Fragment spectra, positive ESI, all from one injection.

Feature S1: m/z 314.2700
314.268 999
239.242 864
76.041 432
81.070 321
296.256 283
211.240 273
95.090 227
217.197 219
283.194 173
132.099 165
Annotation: Ion formula C18H36NO3+; adduct and structure open. tR 6.8 min.

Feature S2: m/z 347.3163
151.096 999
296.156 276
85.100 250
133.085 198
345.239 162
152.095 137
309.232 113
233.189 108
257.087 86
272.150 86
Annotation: Likely formula C20H42O4 ([M+H]+, ion C20H43O4+). (p = 0.82). tR 6.8 min.
Chance of each structure for C20H42O4 [M+H]+: 0.46 2-[2-(2-tetradecoxyethoxy)ethoxy]ethanol, CCCCCCCCCCCCCCOCCOCCOCCO | 0.54 something else

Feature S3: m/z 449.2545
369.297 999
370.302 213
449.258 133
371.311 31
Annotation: [M+Na]+ of C20H42O7S; probably 2-[2-(2-tetradecoxyethoxy)ethoxy]ethyl hydrogen sulfate, CCCCCCCCCCCCCCOCCOCCOCCOS(=O)(=O)O or a near isomer. Likely class: Organic sulfuric acids and derivatives. (p = 0.79). tR 6.9 min.
Chance of each structure for C20H42O7S [M+Na]+: 0.79 2-[2-(2-tetradecoxyethoxy)ethoxy]ethyl hydrogen sulfate, CCCCCCCCCCCCCCOCCOCCOCCOS(=O)(=O)O | 0.21 something else

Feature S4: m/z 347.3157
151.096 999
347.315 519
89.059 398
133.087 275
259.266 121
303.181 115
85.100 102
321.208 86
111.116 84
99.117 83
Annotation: [M+H]+ of C20H42O4; a weak lead is 2-[2-(2-tetradecoxyethoxy)ethoxy]ethanol, CCCCCCCCCCCCCCOCCOCCOCCO or something close to it. Likely class: Organooxygen compounds. (p = 0.70). tR 6.9 min.
Chance of each structure for C20H42O4 [M+H]+: 0.70 2-[2-(2-tetradecoxyethoxy)ethoxy]ethanol, CCCCCCCCCCCCCCOCCOCCOCCO | 0.30 something else

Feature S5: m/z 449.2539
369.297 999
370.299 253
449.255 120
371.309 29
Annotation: [M+Na]+ of C20H42O7S; probably 2-[2-(2-tetradecoxyethoxy)ethoxy]ethyl hydrogen sulfate, CCCCCCCCCCCCCCOCCOCCOCCOS(=O)(=O)O or a near isomer. Likely class: Organic sulfuric acids and derivatives. (p = 0.79). tR 6.9 min.
Chance of each structure for C20H42O7S [M+Na]+: 0.79 2-[2-(2-tetradecoxyethoxy)ethoxy]ethyl hydrogen sulfate, CCCCCCCCCCCCCCOCCOCCOCCOS(=O)(=O)O | 0.21 something else

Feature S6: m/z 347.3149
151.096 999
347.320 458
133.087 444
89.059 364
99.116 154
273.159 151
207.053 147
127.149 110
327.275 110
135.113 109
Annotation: Likely formula C20H42O4 ([M+H]+, ion C20H43O4+). (p = 0.87). tR 6.9 min.
Chance of each structure for C20H42O4 [M+H]+: 0.44 2-[2-(2-tetradecoxyethoxy)ethoxy]ethanol, CCCCCCCCCCCCCCOCCOCCOCCO | 0.04 2-[2-(2-tetradecan-7-yloxyethoxy)ethoxy]ethanol, CCCCCCCC(CCCCCC)OCCOCCOCCO | 0.04 2-[2-(2-tetradecan-5-yloxyethoxy)ethoxy]ethanol, CCCCCCCCCC(CCCC)OCCOCCOCCO | 0.03 1-[2-[2-(2-hexoxyethoxy)ethoxy]ethoxy]octane, CCCCCCCCOCCOCCOCCOCCCCCC | 0.45 something else

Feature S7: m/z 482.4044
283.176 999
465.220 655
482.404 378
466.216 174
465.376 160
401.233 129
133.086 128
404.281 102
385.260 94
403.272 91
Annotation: Likely formula C25H52O7 ([M+NH4]+, ion C25H56NO7+). Likely class: Organooxygen compounds. A better scan would help confirm this. (p = 0.86). tR 6.9 min.
Chance of each structure for C25H52O7 [M+NH4]+: 0.18 CCCCCCCCCCCCCOCCOCCOCCOCCOCCOCCO | 0.08 CCCCCCCCCCCC(C)OCCOCCOCCOCCOCCOCCO (in silico) | 0.74 something else

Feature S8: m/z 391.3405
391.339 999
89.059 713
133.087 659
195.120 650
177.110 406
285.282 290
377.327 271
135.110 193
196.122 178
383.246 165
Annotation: Best ion formula, uncertain: C22H47O5+. A better scan would help confirm this. tR 7.0 min.

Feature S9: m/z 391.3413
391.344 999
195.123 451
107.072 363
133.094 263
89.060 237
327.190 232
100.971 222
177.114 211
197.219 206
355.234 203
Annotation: Best ion formula, uncertain: C22H47O5+. A better scan would help confirm this. tR 7.1 min.

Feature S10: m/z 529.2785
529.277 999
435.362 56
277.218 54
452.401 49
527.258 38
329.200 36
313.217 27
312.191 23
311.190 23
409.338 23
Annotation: Not annotated. tR 7.1 min.

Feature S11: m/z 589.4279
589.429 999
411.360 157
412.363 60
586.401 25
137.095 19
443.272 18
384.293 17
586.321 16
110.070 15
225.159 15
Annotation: [M+Na]+ of C30H62O9; a weak lead is CCCCCCCCCCCCCCOCCOCCOCCOCCOCCOCCOCCOCCO or something close to it. This ion alone may not settle the call. (p = 0.55). tR 7.2 min.

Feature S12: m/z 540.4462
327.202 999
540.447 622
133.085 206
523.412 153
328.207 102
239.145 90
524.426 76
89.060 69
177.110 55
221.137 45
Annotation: Likely formula C28H58O8 ([M+NH4]+, ion C28H62NO8+). (p = 0.82). tR 7.2 min.
Chance of each structure for C28H58O8 [M+NH4]+: 0.10 CCCCCCCCCCCCCCOCCOCCOCCOCCOCCOCCOCCO | 0.04 CCCCCCCCCCCCC(C)OCCOCCOCCOCCOCCOCCOCCO (in silico) | 0.86 something else

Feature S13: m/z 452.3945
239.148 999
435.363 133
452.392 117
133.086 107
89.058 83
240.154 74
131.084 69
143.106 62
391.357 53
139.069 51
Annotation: Best ion formula, uncertain: C24H54NO6+. (p = 0.58). tR 7.3 min.
Chance of each structure for C24H50O6 [M+NH4]+: 0.20 CCCCCCCCCCCCCCOCCOCCOCCOCCOCCO | 0.80 something else

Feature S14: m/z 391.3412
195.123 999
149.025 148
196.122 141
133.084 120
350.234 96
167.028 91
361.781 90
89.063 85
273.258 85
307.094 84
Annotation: Likely formula C22H46O5 ([M+H]+, ion C22H47O5+). A better scan would help confirm this. (p = 0.71). tR 7.3 min.
Chance of each structure for C22H46O5 [M+H]+: 0.31 2-[2-[2-(2-tetradecoxyethoxy)ethoxy]ethoxy]ethanol, CCCCCCCCCCCCCCOCCOCCOCCOCCO | 0.06 2-[2-[2-(2-tetradecan-6-yloxyethoxy)ethoxy]ethoxy]ethanol, CCCCCCCCC(CCCCC)OCCOCCOCCOCCO | 0.04 2-[2-[2-(2-tetradecan-7-yloxyethoxy)ethoxy]ethoxy]ethanol, CCCCCCCC(CCCCCC)OCCOCCOCCOCCO | 0.59 something else

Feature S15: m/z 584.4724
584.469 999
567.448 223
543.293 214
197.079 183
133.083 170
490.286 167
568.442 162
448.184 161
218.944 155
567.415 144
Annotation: Ion formula C30H66NO9+; adduct and structure open. A better scan would help confirm this. tR 7.3 min.

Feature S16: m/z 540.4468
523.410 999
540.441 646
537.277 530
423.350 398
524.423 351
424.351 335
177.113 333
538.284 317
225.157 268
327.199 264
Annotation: Best ion formula, uncertain: C28H62NO8+. A better scan would help confirm this. tR 7.3 min.

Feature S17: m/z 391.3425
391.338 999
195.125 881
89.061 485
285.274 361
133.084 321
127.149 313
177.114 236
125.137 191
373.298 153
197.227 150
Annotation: Likely formula C22H46O5 ([M+H]+, ion C22H47O5+). A better scan would help confirm this. (p = 0.79). tR 7.4 min.
Chance of each structure for C22H46O5 [M+H]+: 0.24 2-[2-[2-(2-tetradecoxyethoxy)ethoxy]ethoxy]ethanol, CCCCCCCCCCCCCCOCCOCCOCCOCCO | 0.05 2-[2-[2-(2-tetradecan-6-yloxyethoxy)ethoxy]ethoxy]ethanol, CCCCCCCCC(CCCCC)OCCOCCOCCOCCO | 0.04 1-[2-[2-[2-(2-hexoxyethoxy)ethoxy]ethoxy]ethoxy]octane, CCCCCCCCOCCOCCOCCOCCOCCCCCC | 0.04 2-[2-[2-(2-tetradecan-7-yloxyethoxy)ethoxy]ethoxy]ethanol, CCCCCCCC(CCCCCC)OCCOCCOCCOCCO | 0.04 1-[2-[2-[2-(2-heptoxyethoxy)ethoxy]ethoxy]ethoxy]heptane, CCCCCCCOCCOCCOCCOCCOCCCCCCC | 0.59 something else

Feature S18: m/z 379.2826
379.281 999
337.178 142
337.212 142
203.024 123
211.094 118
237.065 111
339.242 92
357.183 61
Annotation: Ion formula C21H40NaO4+; adduct and structure open. This ion alone may not settle the call. tR 7.4 min.

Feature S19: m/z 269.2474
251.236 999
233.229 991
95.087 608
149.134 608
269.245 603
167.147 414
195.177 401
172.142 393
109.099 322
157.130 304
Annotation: Ion formula C17H33O2+; adduct and structure open. Some main peaks are unassigned, so the spectrum may be mixed. tR 7.4 min.

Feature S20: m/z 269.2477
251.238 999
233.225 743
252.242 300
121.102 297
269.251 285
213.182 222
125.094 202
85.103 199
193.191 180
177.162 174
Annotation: Likely formula C17H32O2 ([M+H]+, ion C17H33O2+). (p = 0.71). tR 7.5 min.

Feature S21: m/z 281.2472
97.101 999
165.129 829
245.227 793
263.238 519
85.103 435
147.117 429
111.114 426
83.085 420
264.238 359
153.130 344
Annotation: Ion formula C18H33O2+; adduct and structure open. Some main peaks are unassigned, so the spectrum may be mixed. tR 7.5 min.

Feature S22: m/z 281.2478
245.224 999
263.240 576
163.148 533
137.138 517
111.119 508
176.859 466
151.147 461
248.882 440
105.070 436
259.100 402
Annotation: Likely formula C18H32O2 ([M+H]+, ion C18H33O2+). (p = 0.72). tR 7.5 min.

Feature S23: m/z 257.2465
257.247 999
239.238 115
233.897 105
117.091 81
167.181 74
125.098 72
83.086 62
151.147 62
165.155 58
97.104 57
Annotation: Best ion formula, uncertain: C16H33O2+. tR 7.6 min.

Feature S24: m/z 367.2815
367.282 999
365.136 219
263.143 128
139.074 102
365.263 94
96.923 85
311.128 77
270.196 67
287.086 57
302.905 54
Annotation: Ion formula C20H40NaO4+; adduct and structure open. This ion alone may not settle the call. tR 7.7 min.

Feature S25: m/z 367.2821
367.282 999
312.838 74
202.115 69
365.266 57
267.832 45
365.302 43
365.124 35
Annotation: Ion formula C20H40NaO4+; adduct and structure open. This ion alone may not settle the call. tR 7.7 min.

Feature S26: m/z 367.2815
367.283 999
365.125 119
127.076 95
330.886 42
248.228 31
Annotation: Ion formula C20H40NaO4+; adduct and structure open. This ion alone may not settle the call. tR 7.7 min.

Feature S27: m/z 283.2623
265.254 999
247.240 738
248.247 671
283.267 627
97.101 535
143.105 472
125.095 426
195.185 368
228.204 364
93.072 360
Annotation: Ion formula C18H35O2+; adduct and structure open. tR 7.7 min.

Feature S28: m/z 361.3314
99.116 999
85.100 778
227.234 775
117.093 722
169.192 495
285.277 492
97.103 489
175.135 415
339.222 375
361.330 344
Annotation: Best ion formula, uncertain: C21H45O4+. (p = 0.53). tR 7.7 min.
Chance of each structure for C21H44O4 [M+H]+: 0.28 2-[2-(2-dodecoxypropoxy)propoxy]propan-1-ol, CCCCCCCCCCCCOC(C)COC(C)COC(C)CO | 0.08 CCCCCCCCCCCCCC(O)COC(C)COC(C)CO | 0.07 1-[1-(1-dodecoxypropan-2-yloxy)propan-2-yloxy]propan-2-ol, CCCCCCCCCCCCOCC(C)OCC(C)OCC(C)O | 0.57 something else

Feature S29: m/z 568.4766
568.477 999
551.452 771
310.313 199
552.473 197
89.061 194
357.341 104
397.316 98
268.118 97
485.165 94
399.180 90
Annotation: Ion formula C30H66NO8+; adduct and structure open. Likely class: Organooxygen compounds. A better scan would help confirm this. (p = 0.93). tR 8.0 min.

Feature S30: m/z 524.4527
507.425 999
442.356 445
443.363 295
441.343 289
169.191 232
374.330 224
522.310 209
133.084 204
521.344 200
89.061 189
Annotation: Ion formula C28H62NO7+; adduct and structure open. A better scan would help confirm this. Some main peaks are unassigned, so the spectrum may be mixed. tR 8.0 min.

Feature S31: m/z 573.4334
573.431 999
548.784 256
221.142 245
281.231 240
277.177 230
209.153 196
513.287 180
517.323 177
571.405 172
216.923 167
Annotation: Best ion formula, uncertain: C30H62NaO8+. This ion alone may not settle the call. Some main peaks are unassigned, so the spectrum may be mixed. tR 8.0 min.

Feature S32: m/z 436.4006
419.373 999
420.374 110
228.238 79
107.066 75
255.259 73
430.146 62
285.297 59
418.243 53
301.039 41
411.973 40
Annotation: [M+NH4]+ of C24H50O5; a weak lead is 2-[2-[2-(2-hexadecoxyethoxy)ethoxy]ethoxy]ethanol, CCCCCCCCCCCCCCCCOCCOCCOCCOCCO or something close to it. A better scan would help confirm this. (p = 0.57). tR 8.0 min.
Chance of each structure for C24H50O5 [M+NH4]+: 0.57 2-[2-[2-(2-hexadecoxyethoxy)ethoxy]ethoxy]ethanol, CCCCCCCCCCCCCCCCOCCOCCOCCOCCO | 0.43 something else

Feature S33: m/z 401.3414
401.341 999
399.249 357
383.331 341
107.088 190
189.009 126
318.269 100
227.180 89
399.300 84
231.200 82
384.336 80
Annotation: Likely formula C27H44O2 ([M+H]+, ion C27H45O2+). tR 8.1 min.

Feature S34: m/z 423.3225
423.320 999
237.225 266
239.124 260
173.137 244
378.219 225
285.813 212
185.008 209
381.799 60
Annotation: Best ion formula, uncertain: C27H44NaO2+. This ion alone may not settle the call. Some main peaks are unassigned, so the spectrum may be mixed. tR 8.2 min.

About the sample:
Organism: Homo sapiens
Instrument: maXis
Study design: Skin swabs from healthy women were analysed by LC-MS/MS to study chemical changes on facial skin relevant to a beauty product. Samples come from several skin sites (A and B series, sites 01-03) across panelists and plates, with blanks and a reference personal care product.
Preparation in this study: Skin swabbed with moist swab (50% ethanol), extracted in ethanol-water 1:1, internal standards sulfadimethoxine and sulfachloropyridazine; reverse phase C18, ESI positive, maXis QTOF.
Sample: method: C18 reverse phase, ESI positive, maXis; extract: ethanol-water 1:1; material: facial skin swab; clinical group: healthy
Title: Shiseido skin samples
Keywords: skin, beauty products
Accession: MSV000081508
